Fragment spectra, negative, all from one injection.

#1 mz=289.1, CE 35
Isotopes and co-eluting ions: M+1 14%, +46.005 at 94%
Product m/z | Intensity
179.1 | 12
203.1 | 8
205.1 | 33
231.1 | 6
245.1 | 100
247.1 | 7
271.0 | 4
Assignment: Ion formula probably C15H13O6-. A better scan would help confirm this. Retention time: 1145 s.

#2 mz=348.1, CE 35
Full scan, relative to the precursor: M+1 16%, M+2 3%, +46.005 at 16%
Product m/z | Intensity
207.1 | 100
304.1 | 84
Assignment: [M-H]- of C16H19N3O4S; a weak lead is Ampicillin, CC1(C)SC2C(NC(=O)C(N)c3ccccc3)C(=O)N2C1C(=O)O or something close to it. A better scan would help confirm this. Confidence 0.56. Retention time: 1132 s.
Candidates for C16H19N3O4S [M-H]-, with the chance of each: Ampicillin, CC1(C)SC2C(NC(=O)C(N)c3ccccc3)C(=O)N2C1C(=O)O 56%; CC1(C)SC2CN(NC(=O)Cc3ccccc3)C(=O)N2C1C(=O)O 6%; Penicillin T, CC1(C)SC2C(NC(=O)Cc3ccc(N)cc3)C(=O)N2C1C(=O)O 6%; cephradine, CC1=C(C(=O)O)N2C(=O)C(NC(=O)C(N)C3=CCC=CC3)C2SC1 4%; none of these 28%

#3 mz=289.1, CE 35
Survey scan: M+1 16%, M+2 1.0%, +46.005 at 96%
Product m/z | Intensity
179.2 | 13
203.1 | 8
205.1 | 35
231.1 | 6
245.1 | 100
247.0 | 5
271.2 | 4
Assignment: Ion formula probably C15H13O6-. A better scan would help confirm this. Retention time: 1142 s.

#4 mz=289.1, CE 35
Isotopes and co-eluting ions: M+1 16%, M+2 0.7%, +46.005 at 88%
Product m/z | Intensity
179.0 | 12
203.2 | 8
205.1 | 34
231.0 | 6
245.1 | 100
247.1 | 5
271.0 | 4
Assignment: Ion formula probably C15H13O6-. A better scan would help confirm this. Retention time: 1139 s.

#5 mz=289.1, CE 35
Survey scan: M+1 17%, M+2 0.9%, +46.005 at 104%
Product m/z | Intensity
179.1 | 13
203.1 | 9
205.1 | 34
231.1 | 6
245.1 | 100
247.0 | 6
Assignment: Ion formula probably C15H13O6-. A better scan would help confirm this. Retention time: 1137 s.

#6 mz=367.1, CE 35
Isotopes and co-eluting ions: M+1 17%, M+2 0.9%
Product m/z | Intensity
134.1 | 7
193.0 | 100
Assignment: Composition C17H19O9-; not identified further. A better scan would help confirm this. Retention time: 1145 s.

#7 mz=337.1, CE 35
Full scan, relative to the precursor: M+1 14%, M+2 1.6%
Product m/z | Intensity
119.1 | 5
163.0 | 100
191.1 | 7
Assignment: Composition C16H17O8-; not identified further. A better scan would help confirm this. Retention time: 1122 s.

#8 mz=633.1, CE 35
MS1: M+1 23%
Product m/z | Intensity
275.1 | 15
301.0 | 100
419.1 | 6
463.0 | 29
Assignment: [M-H]- of C27H22O18; probably Corilagin, O=C(OC1OC2COC(=O)c3cc(O)c(O)c(O)c3-c3c(cc(O)c(O)c3O)C(=O)OC(C2O)C1O)c1cc(O)c(O)c(O)c1 or a near isomer. A better scan would help confirm this. Confidence 0.89. Retention time: 1127 s.
Candidates for C27H22O18 [M-H]-, with the chance of each: Corilagin, O=C(OC1OC2COC(=O)c3cc(O)c(O)c(O)c3-c3c(cc(O)c(O)c3O)C(=O)OC(C2O)C1O)c1cc(O)c(O)c(O)c1 36%; Strictinin, O=C(OC1OC2COC(=O)c3cc(O)c(O)c(O)c3-c3c(cc(O)c(O)c3O)C(=O)OC2C(O)C1O)c1cc(O)c(O)c(O)c1 6%; sanguiin h4, O=C(OC1OC(CO)C(O)C2OC(=O)c3cc(O)c(O)c(O)c3-c3c(cc(O)c(O)c3O)C(=O)OC12)c1cc(O)c(O)c(O)c1 3%; none of these 55%

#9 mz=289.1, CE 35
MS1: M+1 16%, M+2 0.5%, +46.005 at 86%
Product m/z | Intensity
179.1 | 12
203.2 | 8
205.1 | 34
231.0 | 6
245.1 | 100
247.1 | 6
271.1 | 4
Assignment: Ion formula probably C15H13O6-. A better scan would help confirm this. Retention time: 1144 s.

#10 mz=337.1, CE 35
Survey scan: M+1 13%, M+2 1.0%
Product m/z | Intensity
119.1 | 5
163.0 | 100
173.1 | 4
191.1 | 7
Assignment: [M-H]- of C16H18O8; a weak lead is O=C(C=Cc1ccc(O)cc1)OC1CC(O)(C(=O)O)CC(O)C1O or something close to it. A better scan would help confirm this. Confidence 0.59. Retention time: 1120 s.
Candidates for C16H18O8 [M-H]-, with the chance of each: O=C(C=Cc1ccc(O)cc1)OC1CC(O)(C(=O)O)CC(O)C1O 29%; none of these 71%

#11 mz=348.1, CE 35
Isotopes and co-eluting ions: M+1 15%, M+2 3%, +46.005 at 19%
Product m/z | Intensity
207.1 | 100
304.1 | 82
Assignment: [M-H]- of C16H19N3O4S; a weak lead is Ampicillin, CC1(C)SC2C(NC(=O)C(N)c3ccccc3)C(=O)N2C1C(=O)O or something close to it. Confidence 0.67. Retention time: 1127 s.
Candidates for C16H19N3O4S [M-H]-, with the chance of each: Ampicillin, CC1(C)SC2C(NC(=O)C(N)c3ccccc3)C(=O)N2C1C(=O)O 32%; Penicillin T, CC1(C)SC2C(NC(=O)Cc3ccc(N)cc3)C(=O)N2C1C(=O)O 8%; none of these 60%

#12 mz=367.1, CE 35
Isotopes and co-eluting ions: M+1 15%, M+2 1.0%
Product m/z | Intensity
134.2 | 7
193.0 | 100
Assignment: Composition C17H19O9-; not identified further. A better scan would help confirm this. Retention time: 1144 s.

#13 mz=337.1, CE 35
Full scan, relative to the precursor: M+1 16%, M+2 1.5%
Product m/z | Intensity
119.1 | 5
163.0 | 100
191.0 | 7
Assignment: Composition C16H17O8-; not identified further. A better scan would help confirm this. Retention time: 1118 s.

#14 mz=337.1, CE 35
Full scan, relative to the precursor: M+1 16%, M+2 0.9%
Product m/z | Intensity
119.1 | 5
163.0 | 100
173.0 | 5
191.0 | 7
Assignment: Composition C16H17O8-; not identified further. A better scan would help confirm this. Retention time: 1116 s.

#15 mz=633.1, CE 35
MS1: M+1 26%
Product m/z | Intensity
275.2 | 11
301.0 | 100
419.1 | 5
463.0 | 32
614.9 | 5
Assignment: [M-H]- of C27H22O18; probably Corilagin, O=C(OC1OC2COC(=O)c3cc(O)c(O)c(O)c3-c3c(cc(O)c(O)c3O)C(=O)OC(C2O)C1O)c1cc(O)c(O)c(O)c1 or a near isomer. Likely class: Tannins. A better scan would help confirm this. Confidence 0.89. Retention time: 1129 s.
Candidates for C27H22O18 [M-H]-, with the chance of each: Corilagin, O=C(OC1OC2COC(=O)c3cc(O)c(O)c(O)c3-c3c(cc(O)c(O)c3O)C(=O)OC(C2O)C1O)c1cc(O)c(O)c(O)c1 36%; Strictinin, O=C(OC1OC2COC(=O)c3cc(O)c(O)c(O)c3-c3c(cc(O)c(O)c3O)C(=O)OC2C(O)C1O)c1cc(O)c(O)c(O)c1 6%; sanguiin h4, O=C(OC1OC(CO)C(O)C2OC(=O)c3cc(O)c(O)c(O)c3-c3c(cc(O)c(O)c3O)C(=O)OC12)c1cc(O)c(O)c(O)c1 3%; none of these 55%

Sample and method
Listed for the study as a whole: Jatropha curcas, blank sample
Acquired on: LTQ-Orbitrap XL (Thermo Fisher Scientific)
This injection: tissue: fruit; isolate: KDRI2022_SE15_JC0004; dev stage: stage 4
Title: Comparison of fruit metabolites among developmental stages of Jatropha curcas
